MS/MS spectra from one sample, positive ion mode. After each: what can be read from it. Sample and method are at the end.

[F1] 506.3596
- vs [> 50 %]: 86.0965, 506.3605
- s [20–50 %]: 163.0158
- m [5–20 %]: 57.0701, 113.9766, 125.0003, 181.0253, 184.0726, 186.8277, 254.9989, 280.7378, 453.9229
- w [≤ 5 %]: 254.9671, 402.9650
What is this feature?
Ion formula probably C26H53NO6P+. Confidence 0.76. RT = 7.0 min.
Peak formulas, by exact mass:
  m/z 57.0701 C4H9+
  m/z 86.0965 C5H12N+
  m/z 125.0003 C2H6O4P+
  m/z 163.0158 C5H8O4P+
  m/z 181.0253 C5H10O5P+
  m/z 184.0726 C5H15NO4P+
  m/z 506.3605 C26H53NO6P+ (precursor)

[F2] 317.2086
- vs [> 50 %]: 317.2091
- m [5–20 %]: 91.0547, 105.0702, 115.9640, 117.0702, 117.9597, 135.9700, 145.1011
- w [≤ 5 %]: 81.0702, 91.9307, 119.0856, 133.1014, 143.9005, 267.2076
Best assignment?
Ion formula probably C18H30NaO3+. This ion alone may not settle the call. RT = 7.0 min

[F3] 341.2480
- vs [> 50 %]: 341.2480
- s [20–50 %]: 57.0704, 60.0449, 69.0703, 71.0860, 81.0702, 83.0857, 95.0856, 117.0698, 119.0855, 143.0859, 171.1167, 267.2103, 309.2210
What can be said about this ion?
A weak lead: FA 22:6;O methyl ester, C23H34O3, [M+H-H2O]+. This scan alone may not settle the call. Confidence 0.53. RT = 7.0 min.
Peak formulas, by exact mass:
  m/z 57.0704 C4H9+
  m/z 69.0703 C5H9+
  m/z 71.0860 C5H11+
  m/z 81.0702 C6H9+
  m/z 83.0857 C6H11+
  m/z 95.0856 C7H11+
  m/z 117.0698 C9H9+
  m/z 119.0855 C9H11+
  m/z 143.0859 C11H11+ (loss of C12H22O2)
  m/z 171.1167 C13H15+ (loss of C10H18O2)
  m/z 267.2103 C20H27+ (loss of C3H6O2)
  m/z 309.2210 C22H29O+ (loss of CH4O)
  m/z 341.2480 C23H33O2+ (precursor)

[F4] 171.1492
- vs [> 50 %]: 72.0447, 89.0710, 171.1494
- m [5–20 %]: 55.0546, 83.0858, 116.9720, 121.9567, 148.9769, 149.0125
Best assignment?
Tentatively 3-Cyclohexyl-1,1-dimethylurea, CN(C)C(=O)NC1CCCCC1 (C9H18N2O, [M+H]+). Confidence 0.58. RT = 7.0 min.
Peak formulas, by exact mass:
  m/z 55.0546 C4H7+ (loss of C5H12N2O)
  m/z 72.0447 C3H6NO+ (loss of C6H13N)
  m/z 83.0858 C6H11+ (loss of C3H8N2O)
  m/z 89.0710 C3H9N2O+ (loss of C6H10)
  m/z 171.1494 C9H19N2O+ (precursor)
Possible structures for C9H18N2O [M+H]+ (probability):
  3-Cyclohexyl-1,1-dimethylurea, CN(C)C(=O)NC1CCCCC1: 58%
  something else: 42%

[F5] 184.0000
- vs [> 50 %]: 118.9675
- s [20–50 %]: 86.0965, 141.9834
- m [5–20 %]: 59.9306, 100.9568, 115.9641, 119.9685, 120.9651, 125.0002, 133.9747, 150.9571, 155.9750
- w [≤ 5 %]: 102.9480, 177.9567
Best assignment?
Likely inorganic or metal-containing ion. Confidence 0.80. RT = 7.1 min

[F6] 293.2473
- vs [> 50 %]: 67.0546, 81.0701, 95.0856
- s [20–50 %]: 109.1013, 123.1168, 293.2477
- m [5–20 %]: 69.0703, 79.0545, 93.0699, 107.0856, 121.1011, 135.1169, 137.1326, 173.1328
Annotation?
A weak lead: FA 18:3 methyl ester, C19H32O2, [M+H]+. Confidence 0.59. RT = 7.1 min.
Peak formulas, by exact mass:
  m/z 67.0546 C5H7+
  m/z 69.0703 C5H9+
  m/z 79.0545 C6H7+
  m/z 81.0701 C6H9+
  m/z 93.0699 C7H9+
  m/z 95.0856 C7H11+ (loss of C12H22O2)
  m/z 107.0856 C8H11+ (loss of C11H22O2)
  m/z 109.1013 C8H13+ (loss of C11H20O2)
  m/z 121.1011 C9H13+ (loss of C10H20O2)
  m/z 123.1168 C9H15+ (loss of C10H18O2)
  m/z 135.1169 C10H15+ (loss of C9H18O2)
  m/z 137.1326 C10H17+ (loss of C9H16O2)
  m/z 293.2477 C19H33O2+ (precursor)

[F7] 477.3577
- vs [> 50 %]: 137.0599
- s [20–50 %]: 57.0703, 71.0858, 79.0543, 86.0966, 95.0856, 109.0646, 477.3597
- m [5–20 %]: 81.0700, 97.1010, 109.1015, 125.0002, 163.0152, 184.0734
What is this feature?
Fragments with one fitting formula: 109.1015 C8H13+, 97.1010 C7H13+, 95.0856 C7H11+, 86.0966 C5H12N+, 81.0700 C6H9+, 79.0543 C6H7+, 71.0858 C5H11+, 57.0703 C4H9+. RT = 7.1 min

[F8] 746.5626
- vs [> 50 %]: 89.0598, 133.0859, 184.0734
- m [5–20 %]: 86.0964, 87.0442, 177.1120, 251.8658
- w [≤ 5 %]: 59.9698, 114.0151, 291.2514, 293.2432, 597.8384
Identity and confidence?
Fragments with one fitting formula: 133.0859 C6H13O3+, 89.0598 C4H9O2+, 87.0442 C4H7O2+, 86.0964 C5H12N+. RT = 7.1 min

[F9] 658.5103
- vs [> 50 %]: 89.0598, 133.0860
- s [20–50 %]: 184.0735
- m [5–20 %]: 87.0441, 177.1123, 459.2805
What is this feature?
C33H72NO11+; most likely C33H68O11 as [M+NH4]+. No structure assigned. Likely class: Organooxygen compounds. Confidence 0.77. RT = 7.1 min.
Peak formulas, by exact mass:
  m/z 87.0441 C4H7O2+
  m/z 89.0598 C4H9O2+
  m/z 133.0860 C6H13O3+
  m/z 177.1123 C8H17O4+
  m/z 184.0735 C9H12O4+•
  m/z 459.2805 C20H43O11+ (loss of C13H29N)
Possible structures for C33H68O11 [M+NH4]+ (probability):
  C13-Alcohol-10-ethoxylate, CCCCCCCCCCCCCOCCOCCOCCOCCOCCOCCOCCOCCOCCOCCO: 23%
  CCCCCCCCCCCC(C)OCCOCCOCCOCCOCCOCCOCCOCCOCCOCCO: 20%
  CC(C)CCCCCCCCCCOCCOCCOCCOCCOCCOCCOCCOCCOCCOCCO: 5%
  something else: 52%

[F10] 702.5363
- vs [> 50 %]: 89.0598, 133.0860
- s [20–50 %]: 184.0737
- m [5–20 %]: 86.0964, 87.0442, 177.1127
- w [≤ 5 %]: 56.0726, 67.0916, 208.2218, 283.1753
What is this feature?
Fragments with one fitting formula: 133.0860 C6H13O3+, 89.0598 C4H9O2+, 87.0442 C4H7O2+, 86.0964 C5H12N+. RT = 7.1 min

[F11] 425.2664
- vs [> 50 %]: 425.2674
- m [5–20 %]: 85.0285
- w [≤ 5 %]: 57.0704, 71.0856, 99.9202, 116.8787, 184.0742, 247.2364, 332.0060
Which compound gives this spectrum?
Ion formula probably C20H42O7P+. This scan alone may not settle the call. Confidence 0.70. RT = 7.1 min.
Peak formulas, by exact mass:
  m/z 57.0704 C4H9+
  m/z 71.0856 C5H11+
  m/z 85.0285 C4H5O2+
  m/z 425.2674 C20H42O7P+ (precursor)
Possible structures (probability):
  CCCCCCCCCCCCOCCOCCOCCOCCOP(=O)(O)O as [M+H-H2O]+: 15%
  2-(2-phosphonooxyethoxy)ethyl hexadecanoate, CCCCCCCCCCCCCCCC(=O)OCCOCCOP(=O)(O)O as [M+H]+: 3%
  something else: 82%

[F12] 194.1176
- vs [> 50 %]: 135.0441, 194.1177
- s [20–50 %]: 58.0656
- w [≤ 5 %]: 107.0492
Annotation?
Tentatively (4-carboxyphenyl)methyl-trimethylazanium, C[N+](C)(C)Cc1ccc(C(=O)O)cc1 (C11H16NO2, [M]+). Confidence 0.58. RT = 7.2 min.
Peak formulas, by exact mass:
  m/z 58.0656 C3H8N+ (loss of C8H8O2)
  m/z 107.0492 C7H7O+ (loss of C4H9NO)
  m/z 135.0441 C8H7O2+ (loss of C3H9N)
  m/z 194.1177 C11H16NO2+ (precursor)
Possible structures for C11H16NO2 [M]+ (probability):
  (4-carboxyphenyl)methyl-trimethylazanium, C[N+](C)(C)Cc1ccc(C(=O)O)cc1: 58%
  (3-carboxyphenyl)methyl-trimethylazanium, C[N+](C)(C)Cc1cccc(C(=O)O)c1: 6%
  something else: 36%

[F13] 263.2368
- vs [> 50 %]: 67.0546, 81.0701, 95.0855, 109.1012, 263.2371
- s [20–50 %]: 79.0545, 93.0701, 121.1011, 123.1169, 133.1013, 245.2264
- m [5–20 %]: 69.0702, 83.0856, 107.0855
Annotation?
Ion formula C18H31O+; adduct and structure open. Likely class: Fatty Acyls. Confidence 1.00. RT = 7.2 min.
Peak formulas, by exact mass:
  m/z 67.0546 C5H7+ (loss of C13H24O)
  m/z 69.0702 C5H9+ (loss of C13H22O)
  m/z 79.0545 C6H7+ (loss of C12H24O)
  m/z 81.0701 C6H9+ (loss of C12H22O)
  m/z 83.0856 C6H11+ (loss of C12H20O)
  m/z 93.0701 C7H9+ (loss of C11H22O)
  m/z 95.0855 C7H11+ (loss of C11H20O)
  m/z 107.0855 C8H11+ (loss of C10H20O)
  m/z 109.1012 C8H13+ (loss of C10H18O)
  m/z 121.1011 C9H13+ (loss of C9H18O)
  m/z 123.1169 C9H15+ (loss of C9H16O)
  m/z 133.1013 C10H13+ (loss of C8H18O)
  m/z 245.2264 C18H29+ (loss of H2O)
  m/z 263.2371 C18H31O+ (precursor)

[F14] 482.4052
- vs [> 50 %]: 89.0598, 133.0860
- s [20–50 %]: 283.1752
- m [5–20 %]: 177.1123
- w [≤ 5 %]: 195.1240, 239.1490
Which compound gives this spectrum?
C25H56NO7+; most likely C25H52O7 as [M+NH4]+. No structure assigned. Likely class: Organooxygen compounds. Confidence 0.89. RT = 7.2 min.
Peak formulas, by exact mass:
  m/z 283.1752 C12H27O7+ (loss of C13H29N)
Possible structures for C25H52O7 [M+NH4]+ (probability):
  CCCCCCCCCCCCCOCCOCCOCCOCCOCCOCCO: 27%
  CCCCCCCCCCCC(C)OCCOCCOCCOCCOCCOCCO (in silico): 8%
  something else: 65%

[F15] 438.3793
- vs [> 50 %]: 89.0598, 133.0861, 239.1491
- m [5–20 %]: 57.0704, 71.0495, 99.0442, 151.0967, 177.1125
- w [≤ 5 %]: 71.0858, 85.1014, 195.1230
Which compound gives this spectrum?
C23H52NO6+; most likely C23H48O6 as [M+NH4]+. No structure assigned. Likely class: Organooxygen compounds. Confidence 0.89. RT = 7.2 min.
Peak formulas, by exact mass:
  m/z 57.0704 C4H9+
  m/z 71.0495 C4H7O+
  m/z 71.0858 C5H11+
  m/z 85.1014 C6H13+
  m/z 99.0442 C5H7O2+
  m/z 151.0967 C6H15O4+
  m/z 195.1230 C8H19O5+
  m/z 239.1491 C10H23O6+ (loss of C13H29N)
Possible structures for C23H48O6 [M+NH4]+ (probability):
  2-[2-[2-[2-(2-tridecoxyethoxy)ethoxy]ethoxy]ethoxy]ethanol, CCCCCCCCCCCCCOCCOCCOCCOCCOCCO: 13%
  CCCCCCCCCCCC(C)OCCOCCOCCOCCOCCO (in silico): 8%
  CCCCCCCC(CCCCC)OCCOCCOCCOCCOCCO: 3%
  something else: 76%

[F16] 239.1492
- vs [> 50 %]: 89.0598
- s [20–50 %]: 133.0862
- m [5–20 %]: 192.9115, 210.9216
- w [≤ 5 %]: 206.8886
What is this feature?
Likely pentaethylene glycol, OCCOCCOCCOCCOCCO (C10H22O6, [M+H]+). Likely class: Organooxygen compounds. Confidence 0.87. RT = 7.2 min.
Peak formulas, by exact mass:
  m/z 89.0598 C4H9O2+ (loss of C6H14O4)
  m/z 133.0862 C6H13O3+ (loss of C4H10O3)
Possible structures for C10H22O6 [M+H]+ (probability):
  pentaethylene glycol, OCCOCCOCCOCCOCCO: 87%
  something else: 13%

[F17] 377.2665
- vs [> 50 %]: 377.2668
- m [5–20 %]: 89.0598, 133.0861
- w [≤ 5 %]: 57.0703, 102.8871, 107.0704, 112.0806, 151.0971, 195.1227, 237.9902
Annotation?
Probably MG 18:2, C21H38O4, as [M+Na]+. This ion alone may not settle the call. Confidence 0.88. RT = 7.2 min.
Peak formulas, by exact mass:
  m/z 57.0703 C4H9+
  m/z 107.0704 C4H11O3+
  m/z 151.0971 C6H15O4+
  m/z 377.2668 C21H38NaO4+ (precursor)

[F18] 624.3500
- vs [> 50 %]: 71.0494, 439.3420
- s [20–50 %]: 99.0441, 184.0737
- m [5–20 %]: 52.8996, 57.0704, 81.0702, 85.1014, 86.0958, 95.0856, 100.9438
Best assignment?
A weak lead: PS 23:1;O, C29H54NO11P, [M+H]+. Confidence 0.70. RT = 7.2 min.
Peak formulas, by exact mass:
  m/z 57.0704 C4H9+
  m/z 71.0494 C4H7O+
  m/z 81.0702 C6H9+
  m/z 85.1014 C6H13+
  m/z 86.0958 C5H12N+
  m/z 95.0856 C7H11+
  m/z 99.0441 C5H7O2+
  m/z 184.0737 C5H15NO4P+
  m/z 439.3420 C26H47O5+ (loss of C3H8NO6P)

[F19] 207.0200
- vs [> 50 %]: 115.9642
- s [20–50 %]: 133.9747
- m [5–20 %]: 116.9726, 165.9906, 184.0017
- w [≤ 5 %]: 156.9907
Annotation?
Likely inorganic or metal-containing ion. This scan alone may not settle the call. Confidence 0.78. RT = 7.3 min

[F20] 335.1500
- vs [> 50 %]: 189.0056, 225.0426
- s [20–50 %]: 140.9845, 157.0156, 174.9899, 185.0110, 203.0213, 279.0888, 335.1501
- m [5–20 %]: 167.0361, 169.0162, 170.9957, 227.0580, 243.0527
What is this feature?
Likely nickel adduct ion: NiC16H27N3O+. This scan alone may not settle the call. Confidence 0.82. RT = 7.3 min

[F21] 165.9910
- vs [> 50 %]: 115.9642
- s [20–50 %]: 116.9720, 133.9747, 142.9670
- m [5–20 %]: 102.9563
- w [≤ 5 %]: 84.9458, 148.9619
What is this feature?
Likely inorganic or metal-containing ion. Confidence 0.80. RT = 7.3 min

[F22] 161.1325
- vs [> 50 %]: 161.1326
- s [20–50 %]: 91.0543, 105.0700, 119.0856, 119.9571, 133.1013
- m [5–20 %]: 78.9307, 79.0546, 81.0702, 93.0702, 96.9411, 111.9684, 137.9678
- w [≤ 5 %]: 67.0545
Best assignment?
Ion formula C12H17+; adduct and structure open. Confidence 1.00. RT = 7.3 min.
Peak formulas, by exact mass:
  m/z 67.0545 C5H7+ (loss of C7H10)
  m/z 79.0546 C6H7+ (loss of C6H10)
  m/z 81.0702 C6H9+ (loss of C6H8)
  m/z 91.0543 C7H7+ (loss of C5H10)
  m/z 93.0702 C7H9+ (loss of C5H8)
  m/z 105.0700 C8H9+ (loss of C4H8)
  m/z 119.0856 C9H11+ (loss of C3H6)
  m/z 133.1013 C10H13+ (loss of C2H4)
  m/z 161.1326 C12H17+ (precursor)
Possible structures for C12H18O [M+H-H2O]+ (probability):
  CC1(C)C2CC=C(C3(O)CC3)C1C2: 6%
  2-ethenyl-6-ethylidenebicyclo[2.2.2]octan-2-ol, C=CC1(O)CC2CCC1C(=CC)C2: 6%
  something else: 88%

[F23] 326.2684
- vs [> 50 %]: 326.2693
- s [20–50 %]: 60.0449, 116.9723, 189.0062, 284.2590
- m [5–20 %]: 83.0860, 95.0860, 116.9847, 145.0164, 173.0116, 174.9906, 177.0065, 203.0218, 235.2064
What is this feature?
Ion formula probably C19H36NO3+. This scan alone may not settle the call. Confidence 0.90. RT = 7.4 min.
Peak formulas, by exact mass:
  m/z 60.0449 C2H6NO+
  m/z 83.0860 C6H11+
  m/z 95.0860 C7H11+
  m/z 235.2064 C16H27O+ (loss of C3H9NO2)
  m/z 284.2590 C17H34NO2+ (loss of C2H2O)
  m/z 326.2693 C19H36NO3+ (precursor)

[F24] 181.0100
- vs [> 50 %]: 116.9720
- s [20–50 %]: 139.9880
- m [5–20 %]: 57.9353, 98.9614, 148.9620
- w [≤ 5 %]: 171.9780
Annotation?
Likely inorganic or metal-containing ion. Confidence 0.80. RT = 7.4 min

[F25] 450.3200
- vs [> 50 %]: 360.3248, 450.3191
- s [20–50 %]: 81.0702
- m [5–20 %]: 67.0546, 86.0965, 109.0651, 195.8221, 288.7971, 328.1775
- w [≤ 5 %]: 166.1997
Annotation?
Ion formula probably C24H45NNaO5+. This scan alone may not settle the call. Confidence 0.72. RT = 7.4 min.
Peak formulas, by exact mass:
  m/z 67.0546 C5H7+
  m/z 81.0702 C6H9+
  m/z 86.0965 C5H12N+
  m/z 109.0651 C7H9O+
  m/z 450.3191 C24H45NNaO5+ (precursor)

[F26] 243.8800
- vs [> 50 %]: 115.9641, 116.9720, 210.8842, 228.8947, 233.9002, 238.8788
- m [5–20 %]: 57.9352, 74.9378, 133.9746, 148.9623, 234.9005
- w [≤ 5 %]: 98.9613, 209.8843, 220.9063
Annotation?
Likely inorganic or metal-containing ion. Confidence 0.80. RT = 7.4 min

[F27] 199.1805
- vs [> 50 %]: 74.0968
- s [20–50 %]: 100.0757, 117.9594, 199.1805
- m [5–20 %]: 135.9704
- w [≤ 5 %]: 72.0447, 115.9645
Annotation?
C11H23N2O+; most likely C11H22N2O as [M+H]+. No structure assigned. Likely class: Organic carbonic acids and derivatives. Confidence 0.76. RT = 7.4 min.
Peak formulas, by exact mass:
  m/z 72.0447 C3H6NO+ (loss of C8H17N)
  m/z 74.0968 C4H12N+ (loss of C7H11NO)
  m/z 100.0757 C5H10NO+ (loss of C6H13N)
  m/z 199.1805 C11H23N2O+ (precursor)
Possible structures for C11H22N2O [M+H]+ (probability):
  3-cyclohexyl-1,1-diethylurea, CCN(CC)C(=O)NC1CCCCC1: 49%
  something else: 51%

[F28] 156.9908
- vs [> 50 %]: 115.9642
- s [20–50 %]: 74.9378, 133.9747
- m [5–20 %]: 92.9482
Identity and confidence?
Likely inorganic or metal-containing ion. Confidence 0.80. RT = 7.5 min

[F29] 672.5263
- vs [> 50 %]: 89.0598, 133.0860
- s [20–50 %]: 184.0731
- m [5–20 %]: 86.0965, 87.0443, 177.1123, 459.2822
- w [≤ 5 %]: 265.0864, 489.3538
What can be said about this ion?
Fragments with one fitting formula: 133.0860 C6H13O3+, 89.0598 C4H9O2+, 87.0443 C4H7O2+, 86.0965 C5H12N+. RT = 7.5 min

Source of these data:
Source: Mus musculus
Mass spectrometer: Q Exactive
Material: pancreas
Extract: methanol-water (1:1)
Method: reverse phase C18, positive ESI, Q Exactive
Study: ABX 3D Mouse Plates 1-16
